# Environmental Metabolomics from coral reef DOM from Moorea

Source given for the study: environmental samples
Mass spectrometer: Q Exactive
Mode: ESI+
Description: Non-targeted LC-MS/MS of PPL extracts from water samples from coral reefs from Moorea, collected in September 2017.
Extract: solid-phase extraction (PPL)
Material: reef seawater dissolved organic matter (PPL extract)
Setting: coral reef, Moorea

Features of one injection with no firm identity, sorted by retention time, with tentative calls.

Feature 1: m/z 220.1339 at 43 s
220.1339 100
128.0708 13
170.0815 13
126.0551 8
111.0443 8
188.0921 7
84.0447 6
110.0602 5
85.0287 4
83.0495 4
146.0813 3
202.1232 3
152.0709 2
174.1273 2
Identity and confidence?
Fragments with one fitting formula: 152.0709 C8H10NO2+, 128.0708 C6H10NO2+, 126.0551 C6H8NO2+, 111.0443 C6H7O2+, 110.0602 C6H8NO+, 85.0287 C4H5O2+, 84.0447 C4H6NO+, 83.0495 C5H7O+. Often a marker: 84.0447 (glutamate or glutamine fragment); isomers are possible. No formula scored well. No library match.

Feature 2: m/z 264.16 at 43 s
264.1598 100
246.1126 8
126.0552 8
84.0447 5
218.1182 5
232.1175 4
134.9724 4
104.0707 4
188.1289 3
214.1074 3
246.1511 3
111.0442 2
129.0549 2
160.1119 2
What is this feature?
Fragments with one fitting formula: 160.1119 C11H14N+, 129.0549 C6H9O3+, 126.0552 C6H8NO2+, 111.0442 C6H7O2+, 104.0707 C4H10NO2+, 84.0447 C4H6NO+. Often a marker: 84.0447 (glutamate or glutamine fragment); isomers are possible. No formula scored well. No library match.

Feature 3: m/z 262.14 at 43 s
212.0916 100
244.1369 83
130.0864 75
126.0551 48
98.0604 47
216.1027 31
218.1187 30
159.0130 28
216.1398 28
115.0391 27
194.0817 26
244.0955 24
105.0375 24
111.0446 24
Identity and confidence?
Fragments with one fitting formula: 130.0864 C6H12NO2+, 126.0551 C6H8NO2+, 115.0391 C5H7O3+, 111.0446 C6H7O2+, 98.0604 C5H8NO+. No formula scored well. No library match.

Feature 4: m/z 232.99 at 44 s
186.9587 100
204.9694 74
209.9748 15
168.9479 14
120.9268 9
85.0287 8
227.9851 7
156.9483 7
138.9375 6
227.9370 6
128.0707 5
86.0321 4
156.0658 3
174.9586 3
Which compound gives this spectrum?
Likely inorganic or metal-containing ion. Estimated probability 0.80.

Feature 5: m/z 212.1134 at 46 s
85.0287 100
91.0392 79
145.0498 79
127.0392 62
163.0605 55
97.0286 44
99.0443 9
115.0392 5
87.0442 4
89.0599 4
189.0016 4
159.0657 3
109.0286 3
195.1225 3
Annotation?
Fragments with one fitting formula: 91.0392 C3H7O3+. No formula scored well. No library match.

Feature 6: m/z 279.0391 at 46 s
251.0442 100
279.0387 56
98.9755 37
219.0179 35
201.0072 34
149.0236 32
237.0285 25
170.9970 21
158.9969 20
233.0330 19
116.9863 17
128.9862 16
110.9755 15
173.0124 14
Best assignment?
Reads as calcium adduct ion (CaC8H15O8+). Estimated probability 0.87.

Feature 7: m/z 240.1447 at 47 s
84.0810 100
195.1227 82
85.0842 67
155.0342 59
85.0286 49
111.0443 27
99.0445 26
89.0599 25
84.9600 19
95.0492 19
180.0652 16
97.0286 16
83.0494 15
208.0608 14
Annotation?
Fragments with one fitting formula: 89.0599 C4H9O2+. Often a marker: 89.0599 (polyethylene glycol unit); isomers are possible. No formula scored well. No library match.

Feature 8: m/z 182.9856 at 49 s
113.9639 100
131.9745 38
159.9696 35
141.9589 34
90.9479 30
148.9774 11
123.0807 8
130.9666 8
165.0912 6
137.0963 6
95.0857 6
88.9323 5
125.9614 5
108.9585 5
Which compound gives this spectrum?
Reads as iron adduct ion (FeC5H7N2O2+). This scan alone may not settle the call. Estimated probability 0.89.

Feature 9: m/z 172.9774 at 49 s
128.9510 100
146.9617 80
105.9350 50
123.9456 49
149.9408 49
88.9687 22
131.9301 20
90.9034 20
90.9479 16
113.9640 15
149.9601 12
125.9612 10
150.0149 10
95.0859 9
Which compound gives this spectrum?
Likely inorganic or metal-containing ion. Estimated probability 0.80.

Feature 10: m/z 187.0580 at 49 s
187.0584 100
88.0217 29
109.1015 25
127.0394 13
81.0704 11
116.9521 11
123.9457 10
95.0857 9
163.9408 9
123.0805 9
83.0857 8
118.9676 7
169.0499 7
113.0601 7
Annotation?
No formula scored well. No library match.

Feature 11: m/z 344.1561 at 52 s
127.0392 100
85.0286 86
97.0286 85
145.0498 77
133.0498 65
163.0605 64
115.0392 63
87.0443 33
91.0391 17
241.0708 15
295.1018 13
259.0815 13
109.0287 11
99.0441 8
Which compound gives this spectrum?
Fragments with one fitting formula: 163.0605 C6H11O5+, 133.0498 C5H9O4+, 127.0392 C6H7O3+, 115.0392 C5H7O3+, 109.0287 C6H5O2+, 99.0441 C5H7O2+, 97.0286 C5H5O2+, 91.0391 C3H7O3+, 87.0443 C4H7O2+, 85.0286 C4H5O2+. Often a marker: 163.0605 (hexose oxonium); isomers are possible. No formula scored well. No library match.

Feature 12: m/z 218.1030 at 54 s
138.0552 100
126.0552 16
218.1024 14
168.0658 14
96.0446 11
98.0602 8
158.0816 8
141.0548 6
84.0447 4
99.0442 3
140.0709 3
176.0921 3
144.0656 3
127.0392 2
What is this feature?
Fragments with one fitting formula: 158.0816 C7H12NO3+, 141.0548 C7H9O3+, 126.0552 C6H8NO2+, 98.0602 C5H8NO+, 96.0446 C5H6NO+. No formula scored well. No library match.

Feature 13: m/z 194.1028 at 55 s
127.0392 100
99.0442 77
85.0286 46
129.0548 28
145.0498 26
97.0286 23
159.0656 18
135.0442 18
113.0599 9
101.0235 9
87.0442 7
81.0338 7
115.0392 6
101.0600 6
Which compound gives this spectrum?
Fragments with one fitting formula: 101.0600 C5H9O2+, 87.0442 C4H7O2+. No formula scored well. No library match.

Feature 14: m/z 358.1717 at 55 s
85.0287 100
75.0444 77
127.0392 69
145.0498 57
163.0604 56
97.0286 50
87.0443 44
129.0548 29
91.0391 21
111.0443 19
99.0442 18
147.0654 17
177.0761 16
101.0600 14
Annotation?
Fragments with one fitting formula: 163.0604 C6H11O5+, 147.0654 C6H11O4+, 145.0498 C6H9O4+, 129.0548 C6H9O3+, 127.0392 C6H7O3+, 111.0443 C6H7O2+, 101.0600 C5H9O2+, 99.0442 C5H7O2+, 97.0286 C5H5O2+, 91.0391 C3H7O3+, 87.0443 C4H7O2+, 85.0287 C4H5O2+, 75.0444 C3H7O2+. Often a marker: 163.0604 (hexose oxonium); isomers are possible. No formula scored well. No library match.

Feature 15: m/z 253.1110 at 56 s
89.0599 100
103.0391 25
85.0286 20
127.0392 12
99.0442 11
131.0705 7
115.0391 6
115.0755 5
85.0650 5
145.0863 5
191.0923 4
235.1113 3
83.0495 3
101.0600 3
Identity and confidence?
Fragments with one fitting formula: 131.0705 C6H11O3+, 115.0755 C6H11O2+, 103.0391 C4H7O3+, 89.0599 C4H9O2+, 85.0650 C5H9O+. Often a marker: 89.0599 (polyethylene glycol unit); isomers are possible. No formula scored well. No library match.

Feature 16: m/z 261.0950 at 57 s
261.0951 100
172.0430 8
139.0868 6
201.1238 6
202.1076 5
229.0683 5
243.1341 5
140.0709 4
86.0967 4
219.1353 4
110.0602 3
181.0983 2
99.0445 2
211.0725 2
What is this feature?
Fragments with one fitting formula: 140.0709 C7H10NO2+, 139.0868 C7H11N2O+, 110.0602 C6H8NO+, 99.0445 C5H7O2+, 86.0967 C5H12N+. Often a marker: 86.0967 (leucine or isoleucine immonium); isomers are possible. No formula scored well. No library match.

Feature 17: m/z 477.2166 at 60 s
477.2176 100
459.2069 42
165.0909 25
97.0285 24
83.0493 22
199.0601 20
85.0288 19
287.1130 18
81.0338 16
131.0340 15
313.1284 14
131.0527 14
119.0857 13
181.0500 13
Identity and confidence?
Fragments with one fitting formula: 131.0340 C5H7O4+, 119.0857 C9H11+, 97.0285 C5H5O2+, 85.0288 C4H5O2+, 83.0493 C5H7O+, 81.0338 C5H5O+. No formula scored well. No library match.

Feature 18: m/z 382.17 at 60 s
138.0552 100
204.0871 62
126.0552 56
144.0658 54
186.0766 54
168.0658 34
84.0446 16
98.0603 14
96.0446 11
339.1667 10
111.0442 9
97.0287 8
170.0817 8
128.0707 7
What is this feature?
Fragments with one fitting formula: 170.0817 C8H12NO3+, 168.0658 C8H10NO3+, 144.0658 C6H10NO3+, 138.0552 C7H8NO2+, 128.0707 C6H10NO2+, 126.0552 C6H8NO2+, 111.0442 C6H7O2+, 98.0603 C5H8NO+, 97.0287 C5H5O2+, 96.0446 C5H6NO+, 84.0446 C4H6NO+. Often a marker: 84.0446 (glutamate or glutamine fragment); isomers are possible. No formula scored well. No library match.

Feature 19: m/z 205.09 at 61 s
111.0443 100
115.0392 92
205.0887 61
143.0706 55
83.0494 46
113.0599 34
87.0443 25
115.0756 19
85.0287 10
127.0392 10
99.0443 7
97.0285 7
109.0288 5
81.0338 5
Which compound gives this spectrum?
Fragments with one fitting formula: 143.0706 C7H11O3+, 115.0756 C6H11O2+, 115.0392 C5H7O3+, 113.0599 C6H9O2+, 99.0443 C5H7O2+, 87.0443 C4H7O2+, 85.0287 C4H5O2+, 83.0494 C5H7O+. No formula scored well. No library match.

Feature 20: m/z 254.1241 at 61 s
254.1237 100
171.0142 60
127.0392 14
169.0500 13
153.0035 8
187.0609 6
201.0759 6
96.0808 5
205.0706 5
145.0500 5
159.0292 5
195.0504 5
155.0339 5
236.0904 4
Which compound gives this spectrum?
No formula scored well. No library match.

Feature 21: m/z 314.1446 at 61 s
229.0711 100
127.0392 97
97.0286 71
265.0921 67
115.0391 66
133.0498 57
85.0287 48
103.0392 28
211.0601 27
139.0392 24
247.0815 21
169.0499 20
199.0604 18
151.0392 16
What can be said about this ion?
Fragments with one fitting formula: 133.0498 C5H9O4+, 103.0392 C4H7O3+, 97.0286 C5H5O2+, 85.0287 C4H5O2+. No formula scored well. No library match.

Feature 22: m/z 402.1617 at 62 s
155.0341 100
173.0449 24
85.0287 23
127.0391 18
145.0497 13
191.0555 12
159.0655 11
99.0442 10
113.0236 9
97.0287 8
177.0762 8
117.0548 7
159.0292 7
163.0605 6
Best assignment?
Fragments with one fitting formula: 173.0449 C7H9O5+, 163.0605 C6H11O5+, 159.0655 C7H11O4+, 159.0292 C6H7O5+, 155.0341 C7H7O4+, 145.0497 C6H9O4+, 127.0391 C6H7O3+, 117.0548 C5H9O3+, 113.0236 C5H5O3+, 99.0442 C5H7O2+, 97.0287 C5H5O2+, 85.0287 C4H5O2+. No formula scored well. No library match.

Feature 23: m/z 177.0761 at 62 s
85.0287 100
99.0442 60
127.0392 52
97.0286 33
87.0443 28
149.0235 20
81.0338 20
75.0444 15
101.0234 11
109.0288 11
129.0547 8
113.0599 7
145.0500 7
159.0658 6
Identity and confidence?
Fragments with one fitting formula: 159.0658 C7H11O4+, 145.0500 C6H9O4+, 129.0547 C6H9O3+, 113.0599 C6H9O2+, 101.0234 C4H5O3+, 99.0442 C5H7O2+, 87.0443 C4H7O2+, 85.0287 C4H5O2+, 75.0444 C3H7O2+. No formula scored well. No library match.

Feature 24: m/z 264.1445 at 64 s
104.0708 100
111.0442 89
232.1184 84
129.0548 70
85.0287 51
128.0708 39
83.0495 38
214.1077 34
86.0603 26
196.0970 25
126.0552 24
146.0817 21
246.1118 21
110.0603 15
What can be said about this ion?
Fragments with one fitting formula: 146.0817 C6H12NO3+, 129.0548 C6H9O3+, 128.0708 C6H10NO2+, 104.0708 C4H10NO2+, 86.0603 C4H8NO+, 85.0287 C4H5O2+, 83.0495 C5H7O+. No formula scored well. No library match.

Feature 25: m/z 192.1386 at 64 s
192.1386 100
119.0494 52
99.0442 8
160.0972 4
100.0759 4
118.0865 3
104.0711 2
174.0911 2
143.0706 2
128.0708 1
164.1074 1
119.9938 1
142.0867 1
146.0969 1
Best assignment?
Fragments with one fitting formula: 100.0759 C5H10NO+. No formula scored well. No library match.

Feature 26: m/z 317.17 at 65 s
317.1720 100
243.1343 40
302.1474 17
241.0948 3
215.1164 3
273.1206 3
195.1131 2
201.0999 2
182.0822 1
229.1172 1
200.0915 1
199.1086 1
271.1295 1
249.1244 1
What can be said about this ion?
No formula scored well. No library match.

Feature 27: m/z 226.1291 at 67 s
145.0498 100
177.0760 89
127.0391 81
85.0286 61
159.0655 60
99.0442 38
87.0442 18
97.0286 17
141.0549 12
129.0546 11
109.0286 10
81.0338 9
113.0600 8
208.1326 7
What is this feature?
No formula scored well. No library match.

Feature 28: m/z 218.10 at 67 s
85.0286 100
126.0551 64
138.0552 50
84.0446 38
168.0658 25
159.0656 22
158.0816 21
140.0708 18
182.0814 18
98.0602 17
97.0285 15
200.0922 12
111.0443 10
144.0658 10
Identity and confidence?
Fragments with one fitting formula: 144.0658 C6H10NO3+. No formula scored well. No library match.

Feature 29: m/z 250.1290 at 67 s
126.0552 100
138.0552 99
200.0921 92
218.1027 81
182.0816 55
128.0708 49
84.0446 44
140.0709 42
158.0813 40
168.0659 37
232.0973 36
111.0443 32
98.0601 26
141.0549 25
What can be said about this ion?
Fragments with one fitting formula: 158.0813 C7H12NO3+, 128.0708 C6H10NO2+, 98.0601 C5H8NO+, 84.0446 C4H6NO+. Often a marker: 84.0446 (glutamate or glutamine fragment); isomers are possible. No formula scored well. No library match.
